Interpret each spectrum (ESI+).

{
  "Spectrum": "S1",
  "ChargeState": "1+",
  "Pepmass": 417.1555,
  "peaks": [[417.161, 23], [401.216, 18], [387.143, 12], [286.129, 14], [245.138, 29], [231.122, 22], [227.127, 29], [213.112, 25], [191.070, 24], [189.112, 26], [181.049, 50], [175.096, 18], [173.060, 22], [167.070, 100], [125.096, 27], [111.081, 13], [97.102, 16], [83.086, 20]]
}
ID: Ion formula probably C22H25O8+. Retention time: 224 s.
Fragment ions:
  83.086 C6H11+
  97.102 C7H13+
  111.081 C7H11O+
  125.096 C8H13O+
  167.070 C9H11O3+
  173.060 C11H9O2+
  175.096 C8H15O4+
  181.049 C9H9O4+
  189.112 C9H17O4+
  191.070 C11H11O3+
  213.112 C11H17O4+
  227.127 C12H19O4+
  231.122 C11H19O5+
  387.143 C21H23O7+ (loss of CH2O)

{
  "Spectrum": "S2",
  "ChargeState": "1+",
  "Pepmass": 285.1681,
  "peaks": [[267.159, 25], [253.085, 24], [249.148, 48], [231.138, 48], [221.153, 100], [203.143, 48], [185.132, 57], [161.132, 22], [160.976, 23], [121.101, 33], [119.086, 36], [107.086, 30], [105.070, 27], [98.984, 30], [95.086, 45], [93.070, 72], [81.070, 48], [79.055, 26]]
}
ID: C15H25O5+; most likely C15H24O5 as [M+H]+. No structure assigned. Retention time: 227 s.
Fragment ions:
  79.055 C6H7+
  81.070 C6H9+
  93.070 C7H9+
  95.086 C7H11+
  105.070 C8H9+
  107.086 C8H11+
  119.086 C9H11+
  121.101 C9H13+
  161.132 C12H17+
  185.132 C14H17+
  203.143 C14H19O+ (loss of CH6O4)
  221.153 C14H21O2+ (loss of CH2O2 + H2O)
  231.138 C15H19O2+ (loss of 3 H2O)
  249.148 C15H21O3+ (loss of 2 H2O)
  267.159 C15H23O4+ (loss of H2O)

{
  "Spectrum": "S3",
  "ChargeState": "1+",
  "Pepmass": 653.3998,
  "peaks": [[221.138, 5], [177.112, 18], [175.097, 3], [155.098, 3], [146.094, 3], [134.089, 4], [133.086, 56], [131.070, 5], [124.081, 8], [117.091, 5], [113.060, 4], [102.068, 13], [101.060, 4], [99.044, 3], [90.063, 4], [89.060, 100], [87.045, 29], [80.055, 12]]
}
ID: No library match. Tentative formulas, best first: C34H57N2O10+ (81% of fragment height). Small ions: 131.070 C6H11O3+, 89.060 C4H9O2+, 87.045 C4H7O2+. Often a marker: 89.060 (polyethylene glycol unit); isomers are possible. Retention time: 225 s.

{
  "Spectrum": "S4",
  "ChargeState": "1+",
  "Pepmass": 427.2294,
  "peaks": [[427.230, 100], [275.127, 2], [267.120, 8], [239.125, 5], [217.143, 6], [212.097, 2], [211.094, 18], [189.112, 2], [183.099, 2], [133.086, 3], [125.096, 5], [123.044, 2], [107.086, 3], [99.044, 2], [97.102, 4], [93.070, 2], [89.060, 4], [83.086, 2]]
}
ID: Ion formula probably C20H36NaO8+. Retention time: 228 s.
Fragment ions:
  83.086 C6H11+
  89.060 C4H9O2+
  93.070 C7H9+
  97.102 C7H13+
  99.044 C5H7O2+
  107.086 C8H11+
  123.044 C7H7O2+
  125.096 C8H13O+
  183.099 C8H16NaO3+
  189.112 C9H17O4+
  211.094 C9H16NaO4+
  217.143 C11H21O4+
  239.125 C11H20NaO4+
  267.120 C12H20NaO5+
  427.230 precursor

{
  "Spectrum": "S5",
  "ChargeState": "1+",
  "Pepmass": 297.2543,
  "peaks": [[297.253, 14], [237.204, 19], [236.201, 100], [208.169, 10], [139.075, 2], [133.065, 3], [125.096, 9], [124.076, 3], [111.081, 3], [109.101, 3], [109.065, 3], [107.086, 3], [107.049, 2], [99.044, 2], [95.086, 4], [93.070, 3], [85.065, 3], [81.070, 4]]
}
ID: Ion formula probably C17H33N2O2+. Another ion of the same compound would help confirm this. Retention time: 224 s.
Fragment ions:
  125.096 C8H13O+
  208.169 C13H22NO+ (loss of C4H11NO)
  236.201 C15H26NO+ (loss of C2H7NO)
  297.253 precursor

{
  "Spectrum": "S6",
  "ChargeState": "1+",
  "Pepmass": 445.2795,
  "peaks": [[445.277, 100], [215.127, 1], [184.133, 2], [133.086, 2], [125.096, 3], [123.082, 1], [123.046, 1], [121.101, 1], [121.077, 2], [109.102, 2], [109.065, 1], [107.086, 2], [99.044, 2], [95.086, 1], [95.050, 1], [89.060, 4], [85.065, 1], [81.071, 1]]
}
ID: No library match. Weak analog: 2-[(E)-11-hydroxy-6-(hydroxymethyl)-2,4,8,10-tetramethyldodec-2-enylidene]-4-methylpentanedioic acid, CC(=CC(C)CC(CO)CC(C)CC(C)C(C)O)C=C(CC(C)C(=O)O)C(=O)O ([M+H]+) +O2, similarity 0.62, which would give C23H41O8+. No confident formula. Small ions: 125.096 C8H13O+, 121.101 C9H13+, 109.102 C8H13+, 109.065 C7H9O+, 107.086 C8H11+, 99.044 C5H7O2+, 95.086 C7H11+, 95.050 C6H7O+, 89.060 C4H9O2+, 85.065 C5H9O+. Often a marker: 89.060 (polyethylene glycol unit); isomers are possible. Retention time: 222 s.

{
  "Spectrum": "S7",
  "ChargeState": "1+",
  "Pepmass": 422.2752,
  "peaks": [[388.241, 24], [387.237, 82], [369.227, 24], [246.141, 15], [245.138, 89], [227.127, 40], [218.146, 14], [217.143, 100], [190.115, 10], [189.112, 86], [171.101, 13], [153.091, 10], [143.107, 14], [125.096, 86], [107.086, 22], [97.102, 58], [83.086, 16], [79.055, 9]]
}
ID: Ion formula probably C20H40NO8+. Retention time: 229 s.
Fragment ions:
  79.055 C6H7+
  83.086 C6H11+
  97.102 C7H13+
  107.086 C8H11+
  125.096 C8H13O+
  143.107 C8H15O2+
  153.091 C9H13O2+
  171.101 C9H15O3+
  189.112 C9H17O4+
  217.143 C11H21O4+
  227.127 C12H19O4+
  245.138 C12H21O5+
  369.227 C20H33O6+ (loss of 2 H2O + NH3)
  387.237 C20H35O7+ (loss of H2O + NH3)

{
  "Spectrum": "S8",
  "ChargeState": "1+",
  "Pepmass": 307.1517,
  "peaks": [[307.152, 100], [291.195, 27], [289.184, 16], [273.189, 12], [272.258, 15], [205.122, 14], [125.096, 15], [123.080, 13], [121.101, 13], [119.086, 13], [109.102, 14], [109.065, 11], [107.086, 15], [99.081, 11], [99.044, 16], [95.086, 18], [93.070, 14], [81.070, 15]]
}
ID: C15H24NaO5+; most likely C15H24O5 as [M+Na]+. No structure assigned. This scan alone may not settle the call. Retention time: 227 s.
Fragment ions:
  81.070 C6H9+
  93.070 C7H9+
  95.086 C7H11+
  99.044 C5H7O2+
  99.081 C6H11O+
  107.086 C8H11+
  109.065 C7H9O+
  109.102 C8H13+
  119.086 C9H11+
  121.101 C9H13+
  123.080 C8H11O+
  125.096 C8H13O+
  205.122 C13H17O2+
  307.152 precursor

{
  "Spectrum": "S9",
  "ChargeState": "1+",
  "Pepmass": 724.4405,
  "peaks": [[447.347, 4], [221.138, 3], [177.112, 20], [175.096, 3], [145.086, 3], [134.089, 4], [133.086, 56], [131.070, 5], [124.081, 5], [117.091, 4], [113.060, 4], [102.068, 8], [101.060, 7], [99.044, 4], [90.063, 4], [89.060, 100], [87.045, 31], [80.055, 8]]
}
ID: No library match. Tentative formulas, best first: C42H62NO9+ (85% of fragment height); C35H67NO12P+ (85% of fragment height). Small ions: 131.070 C6H11O3+, 101.060 C5H9O2+, 89.060 C4H9O2+, 87.045 C4H7O2+. Often a marker: 89.060 (polyethylene glycol unit); isomers are possible. Retention time: 223 s.

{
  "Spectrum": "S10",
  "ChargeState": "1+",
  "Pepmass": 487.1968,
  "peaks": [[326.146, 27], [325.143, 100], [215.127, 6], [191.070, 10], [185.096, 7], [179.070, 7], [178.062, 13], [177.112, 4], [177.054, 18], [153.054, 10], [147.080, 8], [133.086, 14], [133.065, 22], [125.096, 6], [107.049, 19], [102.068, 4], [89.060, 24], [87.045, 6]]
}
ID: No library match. No confident formula. Mass differences fit C6H10O5 to 325.143. Small ions: 125.096 C8H13O+, 107.049 C7H7O+, 89.060 C4H9O2+, 87.045 C4H7O2+. Often a marker: 89.060 (polyethylene glycol unit); isomers are possible. Retention time: 223 s.

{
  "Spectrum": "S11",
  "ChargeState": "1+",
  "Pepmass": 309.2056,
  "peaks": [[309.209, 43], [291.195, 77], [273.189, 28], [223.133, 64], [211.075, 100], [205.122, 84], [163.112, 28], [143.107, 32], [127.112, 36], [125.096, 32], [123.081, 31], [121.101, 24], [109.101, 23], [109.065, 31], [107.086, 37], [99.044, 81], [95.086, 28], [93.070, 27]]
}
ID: The ion is C18H29O4+. Retention time: 221 s.
Fragment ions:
  93.070 C7H9+
  95.086 C7H11+
  99.044 C5H7O2+
  107.086 C8H11+
  109.065 C7H9O+
  109.101 C8H13+
  121.101 C9H13+
  123.081 C8H11O+
  125.096 C8H13O+
  127.112 C8H15O+
  143.107 C8H15O2+
  163.112 C11H15O+
  205.122 C13H17O2+
  223.133 C13H19O3+ (loss of C5H10O)
  291.195 C18H27O3+ (loss of H2O)
  309.209 precursor

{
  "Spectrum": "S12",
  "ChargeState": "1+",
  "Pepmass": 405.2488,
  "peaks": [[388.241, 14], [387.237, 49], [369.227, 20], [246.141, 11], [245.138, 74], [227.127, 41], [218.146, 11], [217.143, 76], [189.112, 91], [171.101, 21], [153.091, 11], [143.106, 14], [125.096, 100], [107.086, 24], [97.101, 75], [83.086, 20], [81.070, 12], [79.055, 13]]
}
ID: Ion formula probably C20H37O8+. Retention time: 228 s.
Fragment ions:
  79.055 C6H7+
  81.070 C6H9+
  83.086 C6H11+
  97.101 C7H13+
  107.086 C8H11+
  125.096 C8H13O+
  143.106 C8H15O2+
  153.091 C9H13O2+
  171.101 C9H15O3+
  189.112 C9H17O4+
  217.143 C11H21O4+
  227.127 C12H19O4+
  245.138 C12H21O5+
  369.227 C20H33O6+ (loss of 2 H2O)
  387.237 C20H35O7+ (loss of H2O)

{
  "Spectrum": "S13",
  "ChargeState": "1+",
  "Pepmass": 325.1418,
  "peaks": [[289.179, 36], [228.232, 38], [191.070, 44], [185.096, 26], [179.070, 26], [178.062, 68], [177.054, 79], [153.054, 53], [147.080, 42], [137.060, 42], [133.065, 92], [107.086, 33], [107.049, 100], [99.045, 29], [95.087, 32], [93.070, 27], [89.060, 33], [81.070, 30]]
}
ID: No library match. Tentative formulas, best first: C20H21O4+ (82% of fragment height). Small ions: 107.086 C8H11+, 107.049 C7H7O+, 93.070 C7H9+, 89.060 C4H9O2+, 81.070 C6H9+. Often a marker: 89.060 (polyethylene glycol unit); isomers are possible. Retention time: 223 s.

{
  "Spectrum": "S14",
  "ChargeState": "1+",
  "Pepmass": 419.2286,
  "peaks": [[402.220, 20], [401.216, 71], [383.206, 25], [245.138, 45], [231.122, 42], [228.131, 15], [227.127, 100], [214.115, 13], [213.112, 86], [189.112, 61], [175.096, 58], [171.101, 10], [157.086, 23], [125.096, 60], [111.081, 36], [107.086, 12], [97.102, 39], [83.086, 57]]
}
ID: Ion formula probably C20H35O9+. Retention time: 229 s.
Fragment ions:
  83.086 C6H11+
  97.102 C7H13+
  107.086 C8H11+
  111.081 C7H11O+
  125.096 C8H13O+
  157.086 C8H13O3+
  171.101 C9H15O3+
  175.096 C8H15O4+
  189.112 C9H17O4+
  213.112 C11H17O4+
  227.127 C12H19O4+
  231.122 C11H19O5+
  245.138 C12H21O5+
  383.206 C20H31O7+ (loss of 2 H2O)
  401.216 C20H33O8+ (loss of H2O)

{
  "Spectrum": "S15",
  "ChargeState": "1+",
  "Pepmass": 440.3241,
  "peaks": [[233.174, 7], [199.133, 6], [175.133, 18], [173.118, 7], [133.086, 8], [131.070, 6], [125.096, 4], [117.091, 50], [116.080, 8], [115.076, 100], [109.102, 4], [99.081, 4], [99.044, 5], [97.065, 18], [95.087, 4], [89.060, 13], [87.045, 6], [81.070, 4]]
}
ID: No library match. No confident formula. Small ions: 173.118 C9H17O3+, 131.070 C6H11O3+, 117.091 C6H13O2+, 115.076 C6H11O2+, 97.065 C6H9O+, 89.060 C4H9O2+, 87.045 C4H7O2+. Retention time: 222 s.

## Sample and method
Source given for the study: environmental samples
Instrument: Q Exactive
Setting: roommates apartment
Material: surface swab
Extract: 50% ethanol swab
Data set: MS Human Habitat Group 4
Tags: Room, floor, furniture, environment
